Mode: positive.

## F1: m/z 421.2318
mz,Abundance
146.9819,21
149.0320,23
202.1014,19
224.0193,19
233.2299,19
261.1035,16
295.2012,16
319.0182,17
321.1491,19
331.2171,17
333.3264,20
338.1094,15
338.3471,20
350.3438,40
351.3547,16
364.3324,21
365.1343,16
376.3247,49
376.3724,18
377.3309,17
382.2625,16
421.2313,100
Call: Ion formula probably C18H39NaO7P+. This ion alone may not settle the call. Some main peaks are unassigned, so the spectrum may be mixed. It comes off at 376 s.

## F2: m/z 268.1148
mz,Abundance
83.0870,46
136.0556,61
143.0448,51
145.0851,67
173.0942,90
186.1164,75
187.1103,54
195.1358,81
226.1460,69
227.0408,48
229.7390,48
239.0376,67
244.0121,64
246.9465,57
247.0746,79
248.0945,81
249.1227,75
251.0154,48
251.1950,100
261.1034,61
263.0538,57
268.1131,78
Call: Fragments with one fitting formula: 83.0870 C6H11+. It comes off at 364 s.

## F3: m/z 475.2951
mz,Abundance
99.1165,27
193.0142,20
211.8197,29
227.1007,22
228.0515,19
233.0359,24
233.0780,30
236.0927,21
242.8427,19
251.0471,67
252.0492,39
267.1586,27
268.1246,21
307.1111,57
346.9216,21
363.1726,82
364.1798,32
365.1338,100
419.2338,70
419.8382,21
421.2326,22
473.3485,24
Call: Losses from the precursor: C4H8 to 419.2338. Fragments with one fitting formula: 99.1165 C7H15+. It comes off at 442 s.

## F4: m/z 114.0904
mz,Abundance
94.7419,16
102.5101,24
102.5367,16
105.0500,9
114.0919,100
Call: Ion formula probably C6H12NO+. A better scan would help confirm this. It comes off at 174 s.

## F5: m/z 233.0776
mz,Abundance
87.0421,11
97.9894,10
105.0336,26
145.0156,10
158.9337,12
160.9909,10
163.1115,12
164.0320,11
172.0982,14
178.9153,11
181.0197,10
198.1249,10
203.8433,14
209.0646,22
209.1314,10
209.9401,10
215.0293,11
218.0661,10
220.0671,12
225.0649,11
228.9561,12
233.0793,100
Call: Ion formula probably C11H14NaO4+. This ion alone may not settle the call. Some main peaks are unassigned, so the spectrum may be mixed. It comes off at 224 s.

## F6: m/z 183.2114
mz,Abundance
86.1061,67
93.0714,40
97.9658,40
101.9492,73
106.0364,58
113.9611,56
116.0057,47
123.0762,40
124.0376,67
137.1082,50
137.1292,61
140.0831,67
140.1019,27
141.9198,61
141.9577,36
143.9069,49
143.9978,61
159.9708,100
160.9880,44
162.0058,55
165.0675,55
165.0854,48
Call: No annotation. It comes off at 416 s.

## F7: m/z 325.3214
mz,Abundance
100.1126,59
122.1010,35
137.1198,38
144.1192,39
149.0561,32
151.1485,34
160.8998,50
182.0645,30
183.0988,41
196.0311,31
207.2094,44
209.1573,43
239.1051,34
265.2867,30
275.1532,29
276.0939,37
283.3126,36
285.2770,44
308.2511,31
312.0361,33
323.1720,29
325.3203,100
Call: Losses from the precursor: C2H2O to 283.3126. Fragments with one fitting formula: 151.1485 C11H19+, 100.1126 C6H14N+. It comes off at 382 s.

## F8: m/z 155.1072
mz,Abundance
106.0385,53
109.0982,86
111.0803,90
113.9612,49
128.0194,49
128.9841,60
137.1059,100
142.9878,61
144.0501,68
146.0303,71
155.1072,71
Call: Ion formula probably C9H15O2+. A better scan would help confirm this. Some main peaks are unassigned, so the spectrum may be mixed. It comes off at 69 s.

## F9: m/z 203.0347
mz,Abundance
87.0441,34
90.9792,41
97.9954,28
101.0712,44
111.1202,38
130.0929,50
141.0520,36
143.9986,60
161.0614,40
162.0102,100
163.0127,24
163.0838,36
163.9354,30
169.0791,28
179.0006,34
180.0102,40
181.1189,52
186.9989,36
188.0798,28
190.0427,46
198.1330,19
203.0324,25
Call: Unassigned. It comes off at 357 s.

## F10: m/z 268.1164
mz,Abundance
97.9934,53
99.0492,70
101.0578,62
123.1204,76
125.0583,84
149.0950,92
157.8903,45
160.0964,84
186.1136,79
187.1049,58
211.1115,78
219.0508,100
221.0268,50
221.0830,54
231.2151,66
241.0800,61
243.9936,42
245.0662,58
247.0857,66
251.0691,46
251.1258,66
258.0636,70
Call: Ranked ion formulas (unconfirmed): C13H18NO5+ (38% of fragment height). It comes off at 284 s.

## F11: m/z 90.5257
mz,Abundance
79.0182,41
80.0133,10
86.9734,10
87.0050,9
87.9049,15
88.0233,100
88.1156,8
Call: Unassigned. It comes off at 253 s.

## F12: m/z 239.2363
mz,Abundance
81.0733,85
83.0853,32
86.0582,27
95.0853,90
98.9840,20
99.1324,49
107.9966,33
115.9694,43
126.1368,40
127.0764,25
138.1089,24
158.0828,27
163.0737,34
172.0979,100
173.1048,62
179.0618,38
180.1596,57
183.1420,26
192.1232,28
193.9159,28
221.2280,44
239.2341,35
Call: Ion formula probably C16H31O+. A better scan would help confirm this. Some main peaks are unassigned, so the spectrum may be mixed. It comes off at 498 s.

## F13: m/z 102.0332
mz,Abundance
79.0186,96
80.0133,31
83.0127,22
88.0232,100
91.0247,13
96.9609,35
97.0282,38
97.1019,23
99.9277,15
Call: No annotation. It comes off at 404 s.

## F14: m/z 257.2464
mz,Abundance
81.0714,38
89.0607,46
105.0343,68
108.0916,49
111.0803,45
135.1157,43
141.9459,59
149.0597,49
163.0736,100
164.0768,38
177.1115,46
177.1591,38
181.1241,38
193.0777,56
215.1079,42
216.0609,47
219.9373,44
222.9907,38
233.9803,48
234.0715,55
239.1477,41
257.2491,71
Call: Fragments with one fitting formula: 89.0607 C4H9O2+. Often a marker: 89.0607 (polyethylene glycol unit); isomers are possible. It comes off at 147 s.

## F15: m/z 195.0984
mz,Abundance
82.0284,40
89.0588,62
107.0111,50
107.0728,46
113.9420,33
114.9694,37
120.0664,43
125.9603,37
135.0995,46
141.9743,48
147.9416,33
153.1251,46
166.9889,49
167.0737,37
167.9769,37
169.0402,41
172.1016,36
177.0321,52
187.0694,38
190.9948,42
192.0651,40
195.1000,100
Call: Losses from the precursor: C2H5NO2 to 120.0664. Fragments with one fitting formula: 89.0588 C4H9O2+. Often a marker: 89.0588 (polyethylene glycol unit); isomers are possible. It comes off at 147 s.

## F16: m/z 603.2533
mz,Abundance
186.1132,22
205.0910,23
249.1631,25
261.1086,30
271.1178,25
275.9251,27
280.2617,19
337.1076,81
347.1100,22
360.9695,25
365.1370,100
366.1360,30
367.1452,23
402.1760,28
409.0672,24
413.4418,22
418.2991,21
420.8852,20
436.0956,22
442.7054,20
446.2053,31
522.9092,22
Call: Ranked ion formulas (unconfirmed): C28H40N2NaO11+ (78% of fragment height). It comes off at 421 s.

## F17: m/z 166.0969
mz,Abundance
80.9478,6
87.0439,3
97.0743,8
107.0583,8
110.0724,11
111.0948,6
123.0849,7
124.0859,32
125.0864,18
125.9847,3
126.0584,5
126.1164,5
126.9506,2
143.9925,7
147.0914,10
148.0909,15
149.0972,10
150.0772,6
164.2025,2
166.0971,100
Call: Ion formula probably C8H12N3O+. A better scan would help confirm this. It comes off at 493 s.

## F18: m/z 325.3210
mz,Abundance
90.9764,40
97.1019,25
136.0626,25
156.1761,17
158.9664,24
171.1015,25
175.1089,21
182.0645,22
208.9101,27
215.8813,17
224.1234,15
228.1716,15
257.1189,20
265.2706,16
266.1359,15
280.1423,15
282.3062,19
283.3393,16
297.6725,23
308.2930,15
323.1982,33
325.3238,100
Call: Losses from the precursor: NH3 to 308.2930. Fragments with one fitting formula: 156.1761 C10H22N+, 97.1019 C7H13+. It comes off at 596 s.

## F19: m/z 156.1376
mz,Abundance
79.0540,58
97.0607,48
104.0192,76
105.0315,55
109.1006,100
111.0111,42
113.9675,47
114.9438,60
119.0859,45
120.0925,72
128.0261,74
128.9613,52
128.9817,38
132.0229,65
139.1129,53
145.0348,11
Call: Fragments with one fitting formula: 139.1129 C9H15O+. It comes off at 201 s.

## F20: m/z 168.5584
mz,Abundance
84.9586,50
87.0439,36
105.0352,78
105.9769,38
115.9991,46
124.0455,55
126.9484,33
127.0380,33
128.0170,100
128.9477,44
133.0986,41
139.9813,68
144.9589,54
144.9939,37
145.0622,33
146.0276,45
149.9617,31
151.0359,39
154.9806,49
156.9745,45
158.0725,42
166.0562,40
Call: Unknown. It comes off at 111 s.

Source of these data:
Species: Homo sapiens
Instrument: maXis (Bruker Daltonics maXis series)
Preparation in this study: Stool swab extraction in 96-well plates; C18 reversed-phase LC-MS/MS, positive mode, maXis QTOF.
Sample metadata: material: human stool
Title: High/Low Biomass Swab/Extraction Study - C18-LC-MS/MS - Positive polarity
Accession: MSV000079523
